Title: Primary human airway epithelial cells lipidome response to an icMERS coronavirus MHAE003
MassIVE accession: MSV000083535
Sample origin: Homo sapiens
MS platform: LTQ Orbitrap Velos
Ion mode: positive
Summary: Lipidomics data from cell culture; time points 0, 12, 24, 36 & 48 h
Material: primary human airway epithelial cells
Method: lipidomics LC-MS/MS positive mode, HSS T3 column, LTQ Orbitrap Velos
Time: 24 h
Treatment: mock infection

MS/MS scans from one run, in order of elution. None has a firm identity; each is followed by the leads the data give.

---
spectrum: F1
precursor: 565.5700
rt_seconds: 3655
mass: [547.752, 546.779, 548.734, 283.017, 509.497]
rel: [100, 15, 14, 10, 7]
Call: Ion formula C36H73N2O2+; adduct and structure open. A better scan would help confirm this. Some main peaks are unassigned, so the spectrum may be mixed.

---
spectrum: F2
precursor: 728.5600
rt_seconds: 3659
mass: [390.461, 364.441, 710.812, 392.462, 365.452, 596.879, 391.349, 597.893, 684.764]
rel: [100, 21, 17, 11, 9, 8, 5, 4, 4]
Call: Ion formula C41H79NO7P+; adduct and structure open. A better scan would help confirm this. Some main peaks are unassigned, so the spectrum may be mixed.

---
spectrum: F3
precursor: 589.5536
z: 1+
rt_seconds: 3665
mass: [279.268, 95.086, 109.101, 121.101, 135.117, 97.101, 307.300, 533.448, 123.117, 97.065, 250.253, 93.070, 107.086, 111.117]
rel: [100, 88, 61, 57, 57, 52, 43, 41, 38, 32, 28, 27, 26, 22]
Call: Likely formula C39H72O3 ([M+H]+, ion C39H73O3+).
Peaks:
307.300 = C21H39O+
279.268 = C19H35O+
135.117 = C10H15+
123.117 = C9H15+
121.101 = C9H13+
111.117 = C8H15+
109.101 = C8H13+
107.086 = C8H11+
97.101 = C7H13+
97.065 = C6H9O+
95.086 = C7H11+
93.070 = C7H9+

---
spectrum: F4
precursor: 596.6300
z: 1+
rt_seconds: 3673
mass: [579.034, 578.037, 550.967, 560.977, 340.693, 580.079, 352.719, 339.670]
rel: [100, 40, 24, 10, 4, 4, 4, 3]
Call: Tentative composition C39H82NO2+. A better scan would help confirm this.

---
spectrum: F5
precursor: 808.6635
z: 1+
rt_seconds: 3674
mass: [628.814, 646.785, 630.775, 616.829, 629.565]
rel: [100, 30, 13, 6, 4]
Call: Ion formula C48H90NO8+; adduct and structure open. A better scan would help confirm this. Some main peaks are unassigned, so the spectrum may be mixed.

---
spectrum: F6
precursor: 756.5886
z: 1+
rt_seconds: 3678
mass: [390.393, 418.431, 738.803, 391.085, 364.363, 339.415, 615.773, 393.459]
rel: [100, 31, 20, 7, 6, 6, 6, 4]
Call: Ion formula C43H83NO7P+; adduct and structure open. A better scan would help confirm this. Some main peaks are unassigned, so the spectrum may be mixed.

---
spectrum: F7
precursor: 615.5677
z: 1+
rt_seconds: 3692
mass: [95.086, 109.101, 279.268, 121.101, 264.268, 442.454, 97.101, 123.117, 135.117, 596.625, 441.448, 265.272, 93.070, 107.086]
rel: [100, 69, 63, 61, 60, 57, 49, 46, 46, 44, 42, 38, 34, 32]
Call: Formula candidates: C41H75O3+ (score 0.79, explains 80%). If right, neutral C41H74O3, [M+H]+. Assuming C41H75O3+: assigned ions: 441.448 C32H57+, 279.268 C19H35O+, 135.117 C10H15+, 123.117 C9H15+, 121.101 C9H13+, 109.101 C8H13+, 107.086 C8H11+, 97.101 C7H13+, 95.086 C7H11+, 93.070 C7H9+. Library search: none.

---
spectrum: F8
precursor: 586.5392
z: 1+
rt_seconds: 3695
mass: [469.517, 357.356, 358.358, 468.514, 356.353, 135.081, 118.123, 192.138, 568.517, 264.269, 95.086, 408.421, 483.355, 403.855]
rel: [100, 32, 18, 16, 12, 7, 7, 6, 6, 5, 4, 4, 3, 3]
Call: Tentative composition C35H72NO5+.

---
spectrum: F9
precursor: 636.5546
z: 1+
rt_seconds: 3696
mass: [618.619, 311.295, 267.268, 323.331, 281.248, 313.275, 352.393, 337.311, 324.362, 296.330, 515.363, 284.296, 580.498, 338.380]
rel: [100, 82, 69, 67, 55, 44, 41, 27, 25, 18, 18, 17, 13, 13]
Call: Tentative composition C39H74NO5+.
Peaks:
580.498 = C35H66NO5+
352.393 = C24H50N+
338.380 = C23H48N+
337.311 = C22H41O2+
324.362 = C22H46N+
323.331 = C22H43O+
313.275 = C19H37O3+
311.295 = C20H39O2+
296.330 = C20H42N+
284.296 = C18H38NO+
281.248 = C18H33O2+
267.268 = C18H35O+

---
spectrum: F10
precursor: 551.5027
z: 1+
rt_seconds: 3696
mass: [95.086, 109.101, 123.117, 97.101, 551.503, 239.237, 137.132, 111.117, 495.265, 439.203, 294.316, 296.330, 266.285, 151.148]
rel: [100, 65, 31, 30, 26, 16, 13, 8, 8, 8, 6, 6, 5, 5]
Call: Ion formula C35H67O4+; adduct and structure open. Class: Glycerolipids.
Peaks:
551.503 = precursor
239.237 = C16H31O+
151.148 = C11H19+
137.132 = C10H17+
123.117 = C9H15+
111.117 = C8H15+
109.101 = C8H13+
97.101 = C7H13+
95.086 = C7H11+

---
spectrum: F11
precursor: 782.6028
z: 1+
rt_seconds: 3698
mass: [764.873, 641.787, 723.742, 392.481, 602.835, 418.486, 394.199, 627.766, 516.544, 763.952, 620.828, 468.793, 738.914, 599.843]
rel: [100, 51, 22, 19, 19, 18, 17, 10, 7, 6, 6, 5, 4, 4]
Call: Tentative composition C45H85NO7P+. A better scan would help confirm this. Some main peaks are unassigned, so the spectrum may be mixed.

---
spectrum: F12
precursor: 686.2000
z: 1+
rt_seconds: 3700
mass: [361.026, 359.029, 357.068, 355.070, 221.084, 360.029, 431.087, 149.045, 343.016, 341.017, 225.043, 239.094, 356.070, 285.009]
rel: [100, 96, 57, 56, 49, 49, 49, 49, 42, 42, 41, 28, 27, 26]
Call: Reads as siloxane background ion.

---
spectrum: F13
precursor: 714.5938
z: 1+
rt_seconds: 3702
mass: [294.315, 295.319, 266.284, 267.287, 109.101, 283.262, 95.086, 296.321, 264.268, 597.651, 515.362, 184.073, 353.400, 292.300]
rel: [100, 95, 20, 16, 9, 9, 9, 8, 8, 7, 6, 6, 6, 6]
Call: Small ions: 109.101 C8H13+, 95.086 C7H11+. Formula: undetermined. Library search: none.

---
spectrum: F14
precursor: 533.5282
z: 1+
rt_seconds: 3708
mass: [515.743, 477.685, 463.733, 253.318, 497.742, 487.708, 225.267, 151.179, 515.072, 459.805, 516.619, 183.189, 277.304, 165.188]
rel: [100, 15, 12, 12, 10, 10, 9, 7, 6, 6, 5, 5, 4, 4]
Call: Ion formula C36H69O2+; adduct and structure open. A better scan would help confirm this. Some main peaks are unassigned, so the spectrum may be mixed.

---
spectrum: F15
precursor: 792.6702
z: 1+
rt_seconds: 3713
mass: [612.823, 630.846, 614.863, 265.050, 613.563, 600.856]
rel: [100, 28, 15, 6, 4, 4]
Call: Ion formula C48H90NO7+; adduct and structure open. A better scan would help confirm this. Some main peaks are unassigned, so the spectrum may be mixed.
